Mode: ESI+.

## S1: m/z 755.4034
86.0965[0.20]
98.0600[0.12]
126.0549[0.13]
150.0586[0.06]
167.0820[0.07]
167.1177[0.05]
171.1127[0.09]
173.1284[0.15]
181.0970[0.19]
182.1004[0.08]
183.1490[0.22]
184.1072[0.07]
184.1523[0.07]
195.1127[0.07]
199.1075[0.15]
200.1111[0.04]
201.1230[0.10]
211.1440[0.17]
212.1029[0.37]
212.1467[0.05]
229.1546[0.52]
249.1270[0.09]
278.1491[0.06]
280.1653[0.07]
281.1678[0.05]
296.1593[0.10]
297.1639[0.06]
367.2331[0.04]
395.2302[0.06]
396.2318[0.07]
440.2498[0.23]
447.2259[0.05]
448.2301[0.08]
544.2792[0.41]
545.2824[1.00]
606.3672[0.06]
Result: Small ions: 173.1284 C8H17N2O2+, 126.0549 C6H8NO2+, 98.0600 C5H8NO+, 86.0965 C5H12N+. Often a marker: 86.0965 (leucine or isoleucine immonium); isomers are possible. Eluted at 149 s.

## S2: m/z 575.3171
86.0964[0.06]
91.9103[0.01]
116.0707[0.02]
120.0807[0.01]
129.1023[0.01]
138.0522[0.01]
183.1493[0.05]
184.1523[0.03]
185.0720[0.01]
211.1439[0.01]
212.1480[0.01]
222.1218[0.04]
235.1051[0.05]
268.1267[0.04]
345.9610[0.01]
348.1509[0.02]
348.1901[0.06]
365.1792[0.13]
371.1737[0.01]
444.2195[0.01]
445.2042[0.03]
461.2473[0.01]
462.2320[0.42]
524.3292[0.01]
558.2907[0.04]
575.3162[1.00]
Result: [M+Na]+ of C26H44N6O7; a weak lead is CCC(C)C(NC(=O)C(N)CC(N)=O)C(=O)N1CCCC1C(=O)N1CCCC1C(=O)NC(CC(C)C)C(=O)O or something close to it. Eluted at 150 s.
Ranked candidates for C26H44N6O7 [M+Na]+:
CCC(C)C(NC(=O)C(N)CC(N)=O)C(=O)N1CCCC1C(=O)N1CCCC1C(=O)NC(CC(C)C)C(=O)O 43%
CCC(C)C(NC(=O)C1CCCN1C(=O)C1CCCN1C(=O)C(NC(=O)C(N)CC(N)=O)C(C)CC)C(=O)O (in silico) 3%
not listed 54%
Peak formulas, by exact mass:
86.0964: C5H12N+
116.0707: C5H10NO2+
183.1493: C10H19N2O+
184.1523: C6H19N5Na+
222.1218: C9H17N3NaO2+
235.1051: C10H16N2NaO3+
268.1267: C10H19N3NaO4+
445.2042: C20H30N4NaO6+
558.2907: C26H41N5NaO7+ (NH3 lost)
575.3162: C26H44N6NaO7+ precursor

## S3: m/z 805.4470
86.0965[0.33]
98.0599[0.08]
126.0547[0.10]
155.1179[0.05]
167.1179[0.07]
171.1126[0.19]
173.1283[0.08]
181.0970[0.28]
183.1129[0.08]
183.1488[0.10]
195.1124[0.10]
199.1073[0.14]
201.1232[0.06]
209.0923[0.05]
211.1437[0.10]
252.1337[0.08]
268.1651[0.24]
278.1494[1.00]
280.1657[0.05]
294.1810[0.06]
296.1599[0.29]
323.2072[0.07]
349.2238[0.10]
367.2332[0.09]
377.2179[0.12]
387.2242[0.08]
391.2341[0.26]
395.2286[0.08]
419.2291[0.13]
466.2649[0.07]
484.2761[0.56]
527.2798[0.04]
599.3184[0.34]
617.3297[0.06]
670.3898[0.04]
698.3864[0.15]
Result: Small ions: 167.1179 C9H15N2O+, 86.0965 C5H12N+. Often a marker: 86.0965 (leucine or isoleucine immonium); isomers are possible. Eluted at 150 s.

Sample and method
Sample origin: Pseudomonas
MS platform: Q Exactive
Preparation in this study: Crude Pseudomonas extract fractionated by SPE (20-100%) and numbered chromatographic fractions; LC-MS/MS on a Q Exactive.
Title: Fractions Pseudomonas
Tags: Bioactivity guided fractionation
Accession: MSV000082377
